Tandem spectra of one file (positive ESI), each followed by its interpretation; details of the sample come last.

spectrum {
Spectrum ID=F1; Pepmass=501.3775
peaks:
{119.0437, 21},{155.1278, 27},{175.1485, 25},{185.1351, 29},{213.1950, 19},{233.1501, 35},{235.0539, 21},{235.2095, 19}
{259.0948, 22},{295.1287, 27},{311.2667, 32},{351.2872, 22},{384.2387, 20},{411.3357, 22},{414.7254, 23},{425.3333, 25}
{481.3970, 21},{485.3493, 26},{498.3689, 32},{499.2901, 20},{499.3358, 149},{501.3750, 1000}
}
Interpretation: Tentative composition C26H54NaO7+. Another ion of the same compound would help confirm this. Retention 429 s.

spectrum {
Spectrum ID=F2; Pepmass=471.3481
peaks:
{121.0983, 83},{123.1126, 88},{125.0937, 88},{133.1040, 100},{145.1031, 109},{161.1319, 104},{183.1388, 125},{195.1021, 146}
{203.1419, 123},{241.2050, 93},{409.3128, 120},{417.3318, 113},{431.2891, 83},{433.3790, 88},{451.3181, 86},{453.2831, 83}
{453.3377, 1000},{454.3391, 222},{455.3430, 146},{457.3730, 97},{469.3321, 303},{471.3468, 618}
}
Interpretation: Tentative composition C30H47O4+. Retention 430 s.

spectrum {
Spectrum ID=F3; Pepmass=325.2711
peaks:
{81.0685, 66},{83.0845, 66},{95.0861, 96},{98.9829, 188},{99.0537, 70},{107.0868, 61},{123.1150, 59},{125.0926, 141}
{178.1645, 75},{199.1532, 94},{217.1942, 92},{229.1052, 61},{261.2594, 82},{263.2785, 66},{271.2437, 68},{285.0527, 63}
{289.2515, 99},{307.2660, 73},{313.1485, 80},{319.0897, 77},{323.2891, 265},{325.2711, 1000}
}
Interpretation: Composition C18H38NaO3+; not identified further. Another ion of the same compound would help confirm this. Retention 432 s.

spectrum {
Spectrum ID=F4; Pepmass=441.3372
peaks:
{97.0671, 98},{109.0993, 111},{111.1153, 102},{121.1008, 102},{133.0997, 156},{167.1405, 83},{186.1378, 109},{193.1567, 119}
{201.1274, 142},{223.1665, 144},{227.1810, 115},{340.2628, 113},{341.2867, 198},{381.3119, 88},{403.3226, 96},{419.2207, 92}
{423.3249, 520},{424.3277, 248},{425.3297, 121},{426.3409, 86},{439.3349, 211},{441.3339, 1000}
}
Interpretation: Tentative composition C29H45O3+. Retention 432 s.

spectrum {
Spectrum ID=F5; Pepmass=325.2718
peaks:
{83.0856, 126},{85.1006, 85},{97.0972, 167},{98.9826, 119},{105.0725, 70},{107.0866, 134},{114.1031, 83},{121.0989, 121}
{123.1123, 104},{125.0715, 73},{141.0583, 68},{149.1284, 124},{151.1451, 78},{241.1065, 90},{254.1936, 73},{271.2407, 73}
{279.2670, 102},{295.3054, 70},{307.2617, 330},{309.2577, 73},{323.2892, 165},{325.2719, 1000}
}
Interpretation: Composition C18H38NaO3+; not identified further. Another ion of the same compound would help confirm this. Retention 433 s.

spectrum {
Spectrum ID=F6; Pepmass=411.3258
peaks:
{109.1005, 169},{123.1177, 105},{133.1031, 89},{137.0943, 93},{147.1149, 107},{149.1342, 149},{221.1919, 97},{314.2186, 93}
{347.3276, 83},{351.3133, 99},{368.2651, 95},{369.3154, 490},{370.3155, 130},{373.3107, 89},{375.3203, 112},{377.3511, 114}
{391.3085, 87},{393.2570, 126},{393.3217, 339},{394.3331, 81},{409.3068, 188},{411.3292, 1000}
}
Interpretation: Precursor loses C2H2O to 369.3154. Small ions: 109.1005 C8H13+. No formula scored well. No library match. Retention 433 s.

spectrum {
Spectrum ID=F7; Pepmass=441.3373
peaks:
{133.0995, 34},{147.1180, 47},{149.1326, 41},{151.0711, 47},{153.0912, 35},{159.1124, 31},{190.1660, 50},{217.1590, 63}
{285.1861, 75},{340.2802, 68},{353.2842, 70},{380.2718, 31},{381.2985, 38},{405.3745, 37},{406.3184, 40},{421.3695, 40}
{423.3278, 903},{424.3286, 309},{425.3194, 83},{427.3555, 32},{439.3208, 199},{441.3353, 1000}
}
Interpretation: Tentative composition C29H45O3+. Retention 433 s.

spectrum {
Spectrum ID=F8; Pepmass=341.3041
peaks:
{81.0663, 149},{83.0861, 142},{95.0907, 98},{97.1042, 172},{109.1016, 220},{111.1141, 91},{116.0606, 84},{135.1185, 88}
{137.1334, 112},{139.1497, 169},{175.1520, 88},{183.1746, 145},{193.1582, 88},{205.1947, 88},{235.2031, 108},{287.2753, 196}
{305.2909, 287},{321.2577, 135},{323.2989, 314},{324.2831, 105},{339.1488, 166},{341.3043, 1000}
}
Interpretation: Composition C21H41O3+; not identified further. A better scan would help confirm this. Retention 434 s.

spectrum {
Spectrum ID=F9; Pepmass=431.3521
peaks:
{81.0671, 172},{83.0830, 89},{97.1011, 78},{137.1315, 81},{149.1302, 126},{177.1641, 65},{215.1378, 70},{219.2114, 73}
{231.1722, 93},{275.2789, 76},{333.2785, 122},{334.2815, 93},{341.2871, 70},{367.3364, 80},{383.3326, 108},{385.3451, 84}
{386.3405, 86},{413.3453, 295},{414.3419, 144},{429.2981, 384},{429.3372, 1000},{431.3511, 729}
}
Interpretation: Composition C28H47O3+; not identified further. Retention 434 s.

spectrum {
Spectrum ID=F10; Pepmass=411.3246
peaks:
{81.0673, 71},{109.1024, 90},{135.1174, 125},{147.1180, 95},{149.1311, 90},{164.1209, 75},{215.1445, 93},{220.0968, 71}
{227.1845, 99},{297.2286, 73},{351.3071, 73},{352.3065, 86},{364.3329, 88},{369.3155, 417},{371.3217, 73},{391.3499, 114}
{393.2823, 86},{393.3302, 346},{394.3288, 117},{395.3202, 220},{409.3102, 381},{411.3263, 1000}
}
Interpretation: Tentative composition C28H43O2+. A better scan would help confirm this. Retention 434 s.

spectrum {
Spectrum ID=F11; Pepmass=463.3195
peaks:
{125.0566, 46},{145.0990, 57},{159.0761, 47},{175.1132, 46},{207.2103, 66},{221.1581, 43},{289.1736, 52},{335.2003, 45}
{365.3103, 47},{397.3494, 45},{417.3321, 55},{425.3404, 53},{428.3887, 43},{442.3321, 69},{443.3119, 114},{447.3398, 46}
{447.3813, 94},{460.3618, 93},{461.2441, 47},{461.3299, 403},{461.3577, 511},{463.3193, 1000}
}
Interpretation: Tentative composition C29H44NaO3+. Another ion of the same compound would help confirm this. Retention 434 s.

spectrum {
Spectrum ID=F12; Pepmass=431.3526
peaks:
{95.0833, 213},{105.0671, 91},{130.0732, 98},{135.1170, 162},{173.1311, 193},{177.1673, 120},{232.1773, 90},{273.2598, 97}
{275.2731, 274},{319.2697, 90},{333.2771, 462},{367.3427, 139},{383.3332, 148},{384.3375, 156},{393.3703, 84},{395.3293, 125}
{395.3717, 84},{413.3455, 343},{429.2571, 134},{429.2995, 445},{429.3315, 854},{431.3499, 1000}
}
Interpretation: Tentative composition C28H47O3+. Retention 434 s.

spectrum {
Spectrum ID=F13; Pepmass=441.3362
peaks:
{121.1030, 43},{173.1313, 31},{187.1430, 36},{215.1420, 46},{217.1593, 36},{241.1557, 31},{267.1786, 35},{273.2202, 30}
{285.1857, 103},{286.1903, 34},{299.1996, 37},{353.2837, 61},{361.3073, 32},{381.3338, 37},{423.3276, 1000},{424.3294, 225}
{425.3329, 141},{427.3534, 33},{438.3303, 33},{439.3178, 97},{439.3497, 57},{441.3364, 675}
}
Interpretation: Composition C29H45O3+; not identified further. A better scan would help confirm this. Retention 434 s.

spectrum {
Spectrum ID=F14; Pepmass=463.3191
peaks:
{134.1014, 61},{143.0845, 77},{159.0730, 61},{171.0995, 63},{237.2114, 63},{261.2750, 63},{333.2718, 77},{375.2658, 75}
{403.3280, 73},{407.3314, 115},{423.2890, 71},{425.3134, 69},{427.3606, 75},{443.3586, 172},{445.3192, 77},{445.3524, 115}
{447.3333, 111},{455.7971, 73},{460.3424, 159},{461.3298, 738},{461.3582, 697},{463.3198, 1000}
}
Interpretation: Composition C29H44NaO3+; not identified further. Another ion of the same compound would help confirm this. Much of the strong signal is not assigned to this ion. Retention 435 s.

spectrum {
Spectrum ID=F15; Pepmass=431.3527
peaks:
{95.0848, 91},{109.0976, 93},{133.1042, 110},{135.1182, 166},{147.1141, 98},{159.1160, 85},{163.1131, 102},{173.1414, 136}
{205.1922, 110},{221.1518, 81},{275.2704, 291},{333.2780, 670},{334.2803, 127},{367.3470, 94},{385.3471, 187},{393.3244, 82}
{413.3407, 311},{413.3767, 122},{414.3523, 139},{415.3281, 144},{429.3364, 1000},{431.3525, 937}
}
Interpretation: Composition C28H47O3+; not identified further. Retention 435 s.

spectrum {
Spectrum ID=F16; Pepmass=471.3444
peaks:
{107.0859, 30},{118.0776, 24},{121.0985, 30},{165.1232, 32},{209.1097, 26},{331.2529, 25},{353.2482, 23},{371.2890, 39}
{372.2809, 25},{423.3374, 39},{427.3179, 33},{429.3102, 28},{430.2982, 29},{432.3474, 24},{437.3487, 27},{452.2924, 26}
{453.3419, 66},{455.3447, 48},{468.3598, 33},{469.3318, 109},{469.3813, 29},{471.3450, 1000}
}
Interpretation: Tentative composition C30H47O4+. A better scan would help confirm this. Retention 435 s.

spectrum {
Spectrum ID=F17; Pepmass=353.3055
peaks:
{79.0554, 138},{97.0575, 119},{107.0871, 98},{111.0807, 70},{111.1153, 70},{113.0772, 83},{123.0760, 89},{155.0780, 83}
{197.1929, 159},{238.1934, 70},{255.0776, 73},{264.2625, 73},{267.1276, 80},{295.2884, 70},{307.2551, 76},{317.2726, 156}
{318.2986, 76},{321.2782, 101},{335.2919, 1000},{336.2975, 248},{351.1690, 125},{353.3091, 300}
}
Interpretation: Composition C22H41O3+; not identified further. A better scan would help confirm this. Retention 437 s.

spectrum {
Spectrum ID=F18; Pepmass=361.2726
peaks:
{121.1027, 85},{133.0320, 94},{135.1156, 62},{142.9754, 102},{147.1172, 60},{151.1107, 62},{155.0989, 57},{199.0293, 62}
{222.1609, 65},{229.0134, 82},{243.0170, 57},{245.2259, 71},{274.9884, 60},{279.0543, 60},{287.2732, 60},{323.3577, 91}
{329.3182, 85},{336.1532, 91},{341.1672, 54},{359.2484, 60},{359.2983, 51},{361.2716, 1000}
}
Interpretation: Tentative composition C23H37O3+. A better scan would help confirm this. Retention 438 s.

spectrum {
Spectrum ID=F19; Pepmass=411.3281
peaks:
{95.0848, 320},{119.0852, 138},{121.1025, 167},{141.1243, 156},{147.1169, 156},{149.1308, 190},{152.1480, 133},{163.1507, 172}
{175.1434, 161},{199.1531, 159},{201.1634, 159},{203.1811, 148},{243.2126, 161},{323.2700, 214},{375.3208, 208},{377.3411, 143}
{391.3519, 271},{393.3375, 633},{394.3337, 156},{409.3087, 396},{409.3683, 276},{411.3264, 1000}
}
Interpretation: Precursor loses H2S to 377.3411. Small ions: 147.1169 C11H15+, 119.0852 C9H11+, 95.0848 C7H11+. No formula scored well. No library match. Retention 439 s.

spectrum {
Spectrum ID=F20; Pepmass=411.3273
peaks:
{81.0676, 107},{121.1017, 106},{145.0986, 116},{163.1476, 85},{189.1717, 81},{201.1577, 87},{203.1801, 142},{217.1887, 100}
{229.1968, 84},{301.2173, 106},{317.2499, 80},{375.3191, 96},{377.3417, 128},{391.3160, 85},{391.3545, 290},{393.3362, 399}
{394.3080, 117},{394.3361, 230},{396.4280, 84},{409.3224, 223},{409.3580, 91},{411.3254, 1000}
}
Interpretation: Tentative composition C28H43O2+. A better scan would help confirm this. Much of the strong signal is not assigned to this ion. Retention 440 s.

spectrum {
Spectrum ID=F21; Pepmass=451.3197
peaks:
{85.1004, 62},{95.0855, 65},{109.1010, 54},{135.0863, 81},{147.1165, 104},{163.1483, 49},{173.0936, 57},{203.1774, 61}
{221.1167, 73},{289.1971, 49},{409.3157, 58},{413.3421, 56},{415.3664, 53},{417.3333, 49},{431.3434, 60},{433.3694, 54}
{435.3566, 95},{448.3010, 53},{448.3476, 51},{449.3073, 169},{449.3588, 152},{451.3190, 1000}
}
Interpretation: Small ions: 163.1483 C12H19+, 147.1165 C11H15+, 109.1010 C8H13+, 95.0855 C7H11+, 85.1004 C6H13+. No formula scored well. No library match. Retention 440 s.

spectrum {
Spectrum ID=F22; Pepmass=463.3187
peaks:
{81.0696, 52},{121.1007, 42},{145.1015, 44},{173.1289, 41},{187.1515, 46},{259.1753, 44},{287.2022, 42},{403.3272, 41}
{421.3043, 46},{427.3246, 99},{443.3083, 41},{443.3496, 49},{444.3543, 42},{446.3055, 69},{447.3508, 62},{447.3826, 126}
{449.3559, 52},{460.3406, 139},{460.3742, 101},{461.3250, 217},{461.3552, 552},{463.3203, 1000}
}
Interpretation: Small ions: 145.1015 C11H13+, 121.1007 C9H13+, 81.0696 C6H9+. No formula scored well. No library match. Retention 441 s.
